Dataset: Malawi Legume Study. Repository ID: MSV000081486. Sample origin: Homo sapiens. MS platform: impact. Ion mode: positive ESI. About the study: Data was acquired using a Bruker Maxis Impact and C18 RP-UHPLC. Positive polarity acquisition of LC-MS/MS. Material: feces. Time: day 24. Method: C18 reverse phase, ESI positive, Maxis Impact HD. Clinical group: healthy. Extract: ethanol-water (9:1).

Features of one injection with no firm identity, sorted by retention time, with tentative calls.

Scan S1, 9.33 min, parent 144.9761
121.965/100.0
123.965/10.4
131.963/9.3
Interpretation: Likely inorganic or metal-containing ion. This scan alone may not settle the call.

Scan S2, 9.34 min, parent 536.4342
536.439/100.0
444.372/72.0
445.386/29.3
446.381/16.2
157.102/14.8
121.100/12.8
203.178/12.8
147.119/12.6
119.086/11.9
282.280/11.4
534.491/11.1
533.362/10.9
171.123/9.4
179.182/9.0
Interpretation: Low-mass fragments fit 157.102 C12H13+. No confident formula. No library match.

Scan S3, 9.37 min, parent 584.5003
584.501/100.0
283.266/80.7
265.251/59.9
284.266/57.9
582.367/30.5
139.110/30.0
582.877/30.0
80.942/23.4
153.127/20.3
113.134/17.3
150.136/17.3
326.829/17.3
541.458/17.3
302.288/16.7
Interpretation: Best ion formula, uncertain: C36H67NNaO3+. This ion alone may not settle the call.

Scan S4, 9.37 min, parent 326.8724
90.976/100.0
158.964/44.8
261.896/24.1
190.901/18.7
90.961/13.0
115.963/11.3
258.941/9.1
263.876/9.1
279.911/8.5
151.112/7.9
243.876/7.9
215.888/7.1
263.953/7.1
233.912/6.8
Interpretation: Likely inorganic or metal-containing ion. This scan alone may not settle the call.

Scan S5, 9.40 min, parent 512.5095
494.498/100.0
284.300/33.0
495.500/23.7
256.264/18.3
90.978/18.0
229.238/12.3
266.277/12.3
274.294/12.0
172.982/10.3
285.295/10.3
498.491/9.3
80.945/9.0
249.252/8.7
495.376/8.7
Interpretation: The ion is C32H66NO3+. This scan alone may not settle the call.

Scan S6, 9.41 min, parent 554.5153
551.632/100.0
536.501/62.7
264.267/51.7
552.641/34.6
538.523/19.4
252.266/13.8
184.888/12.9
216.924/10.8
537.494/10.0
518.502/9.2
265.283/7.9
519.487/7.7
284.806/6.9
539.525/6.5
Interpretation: The ion is C34H68NO4+.

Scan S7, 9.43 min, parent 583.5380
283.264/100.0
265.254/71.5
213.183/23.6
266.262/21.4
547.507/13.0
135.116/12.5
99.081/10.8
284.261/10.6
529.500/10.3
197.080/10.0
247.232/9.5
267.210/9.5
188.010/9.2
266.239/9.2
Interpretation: Best ion formula, uncertain: C38H72NaO2+. This ion alone may not settle the call.
Fragment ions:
99.081 = C6H11O+
135.116 = C10H15+
265.254 = C18H33O+
283.264 = C18H35O2+

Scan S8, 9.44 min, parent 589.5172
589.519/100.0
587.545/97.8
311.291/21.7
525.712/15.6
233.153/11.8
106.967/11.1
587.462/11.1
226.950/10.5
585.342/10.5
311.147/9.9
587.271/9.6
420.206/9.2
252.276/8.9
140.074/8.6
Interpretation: Best ion formula, uncertain: C36H70NaO4+. This scan alone may not settle the call.

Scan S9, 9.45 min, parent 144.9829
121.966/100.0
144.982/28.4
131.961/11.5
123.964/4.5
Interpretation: Likely inorganic or metal-containing ion.

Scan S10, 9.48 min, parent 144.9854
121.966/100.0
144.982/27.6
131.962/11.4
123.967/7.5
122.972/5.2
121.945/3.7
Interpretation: Best ion formula, uncertain: C5H2N2NaS+. Some main peaks are unassigned, so the spectrum may be mixed.

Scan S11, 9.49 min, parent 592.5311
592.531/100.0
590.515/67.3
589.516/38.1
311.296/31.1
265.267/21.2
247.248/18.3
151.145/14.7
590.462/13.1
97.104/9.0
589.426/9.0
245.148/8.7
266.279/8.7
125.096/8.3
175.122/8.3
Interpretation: Best ion formula, uncertain: C37H70NO4+.

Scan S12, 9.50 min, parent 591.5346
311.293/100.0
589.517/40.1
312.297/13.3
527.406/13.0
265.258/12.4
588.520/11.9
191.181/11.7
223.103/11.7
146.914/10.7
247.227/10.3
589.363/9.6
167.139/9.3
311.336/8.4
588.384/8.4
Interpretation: Best ion formula, uncertain: C38H71O4+.
Fragment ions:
191.181 = C14H23+
247.227 = C14H31O3+
311.293 = C20H39O2+

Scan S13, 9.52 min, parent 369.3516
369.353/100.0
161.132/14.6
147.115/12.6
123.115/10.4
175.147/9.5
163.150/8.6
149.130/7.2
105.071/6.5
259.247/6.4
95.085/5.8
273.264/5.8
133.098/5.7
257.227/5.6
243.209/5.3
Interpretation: The ion is C27H45+.

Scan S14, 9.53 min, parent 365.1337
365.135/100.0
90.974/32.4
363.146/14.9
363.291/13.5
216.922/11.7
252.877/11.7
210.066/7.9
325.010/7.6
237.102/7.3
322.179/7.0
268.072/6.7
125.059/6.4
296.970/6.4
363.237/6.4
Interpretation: Best ion formula, uncertain: C20H22NaO5+. This scan alone may not settle the call.

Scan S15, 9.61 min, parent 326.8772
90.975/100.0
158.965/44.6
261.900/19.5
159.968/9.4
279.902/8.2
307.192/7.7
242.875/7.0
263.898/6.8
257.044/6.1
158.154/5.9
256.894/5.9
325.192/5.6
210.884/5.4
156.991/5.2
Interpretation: Likely inorganic or metal-containing ion.

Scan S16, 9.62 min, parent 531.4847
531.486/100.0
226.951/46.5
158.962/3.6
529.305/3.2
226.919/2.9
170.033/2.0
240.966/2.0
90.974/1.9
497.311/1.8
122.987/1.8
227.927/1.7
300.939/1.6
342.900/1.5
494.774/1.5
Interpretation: The ion is C32H64N2NaO2+. This ion alone may not settle the call.

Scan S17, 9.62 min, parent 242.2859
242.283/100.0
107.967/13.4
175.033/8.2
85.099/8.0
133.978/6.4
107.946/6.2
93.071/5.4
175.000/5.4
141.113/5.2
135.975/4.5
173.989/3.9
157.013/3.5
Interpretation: Best ion formula, uncertain: C16H36N+. This scan alone may not settle the call.

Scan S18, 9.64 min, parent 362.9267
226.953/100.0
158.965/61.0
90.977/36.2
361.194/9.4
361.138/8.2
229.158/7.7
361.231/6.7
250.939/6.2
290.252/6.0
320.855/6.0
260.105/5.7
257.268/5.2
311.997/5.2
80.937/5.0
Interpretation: Likely inorganic or metal-containing ion.

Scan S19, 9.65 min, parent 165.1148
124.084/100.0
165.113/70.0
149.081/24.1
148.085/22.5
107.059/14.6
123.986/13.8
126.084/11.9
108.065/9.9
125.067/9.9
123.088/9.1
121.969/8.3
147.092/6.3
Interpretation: The ion is C8H13N4+. This scan alone may not settle the call.

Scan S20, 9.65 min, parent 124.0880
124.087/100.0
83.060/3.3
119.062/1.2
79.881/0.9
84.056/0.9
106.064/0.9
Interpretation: The ion is C6H10N3+. This scan alone may not settle the call.
Fragment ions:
83.060 = C4H7N2+ loss of C2H3N
84.056 = C3H6N3+ loss of C3H4
124.087 = C6H10N3+ precursor

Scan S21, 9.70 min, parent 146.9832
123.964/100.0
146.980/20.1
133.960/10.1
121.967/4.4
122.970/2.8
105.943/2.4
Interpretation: Likely inorganic or metal-containing ion.

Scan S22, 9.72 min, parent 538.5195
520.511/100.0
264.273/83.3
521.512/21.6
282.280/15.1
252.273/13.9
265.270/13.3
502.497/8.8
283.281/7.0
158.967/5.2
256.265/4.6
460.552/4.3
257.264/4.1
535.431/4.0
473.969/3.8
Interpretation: The ion is C34H68NO3+. This scan alone may not settle the call.

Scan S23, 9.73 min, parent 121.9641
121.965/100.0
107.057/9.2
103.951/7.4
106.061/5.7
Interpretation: Likely inorganic or metal-containing ion. This scan alone may not settle the call.

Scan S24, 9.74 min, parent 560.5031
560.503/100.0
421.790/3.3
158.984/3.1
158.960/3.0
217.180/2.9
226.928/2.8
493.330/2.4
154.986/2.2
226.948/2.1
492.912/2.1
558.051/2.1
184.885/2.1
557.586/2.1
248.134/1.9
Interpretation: Best ion formula, uncertain: C36H66NO3+. This scan alone may not settle the call.

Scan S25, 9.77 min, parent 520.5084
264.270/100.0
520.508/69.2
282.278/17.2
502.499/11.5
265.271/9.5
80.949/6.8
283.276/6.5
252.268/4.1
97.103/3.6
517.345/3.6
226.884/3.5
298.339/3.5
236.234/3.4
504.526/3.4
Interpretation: The ion is C34H66NO2+. Likely class: Sphingolipids. This scan alone may not settle the call.
Fragment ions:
252.268 = C17H34N+
264.270 = C18H34N+
282.278 = C18H36NO+
502.499 = C34H64NO+ loss of H2O
520.508 = C34H66NO2+ precursor

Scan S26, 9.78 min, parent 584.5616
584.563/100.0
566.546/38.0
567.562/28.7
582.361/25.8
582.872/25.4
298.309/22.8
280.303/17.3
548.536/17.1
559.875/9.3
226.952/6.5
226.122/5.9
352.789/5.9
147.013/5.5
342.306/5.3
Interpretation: Best ion formula, uncertain: C36H74NO4+.

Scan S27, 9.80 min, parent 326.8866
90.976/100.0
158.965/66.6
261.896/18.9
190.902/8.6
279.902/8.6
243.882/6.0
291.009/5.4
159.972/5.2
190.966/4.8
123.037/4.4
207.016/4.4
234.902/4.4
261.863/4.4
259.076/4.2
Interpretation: Likely inorganic or metal-containing ion.

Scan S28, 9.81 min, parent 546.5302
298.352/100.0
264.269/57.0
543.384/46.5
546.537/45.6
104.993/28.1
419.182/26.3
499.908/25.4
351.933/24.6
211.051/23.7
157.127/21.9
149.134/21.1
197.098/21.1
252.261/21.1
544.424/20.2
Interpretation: The ion is C36H68NO2+. This scan alone may not settle the call. Some main peaks are unassigned, so the spectrum may be mixed.

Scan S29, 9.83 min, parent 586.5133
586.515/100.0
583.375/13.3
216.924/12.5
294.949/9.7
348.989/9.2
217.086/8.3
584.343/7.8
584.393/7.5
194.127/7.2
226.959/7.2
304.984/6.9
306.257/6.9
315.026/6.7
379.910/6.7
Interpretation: The ion is C36H69NNaO3+. This ion alone may not settle the call.
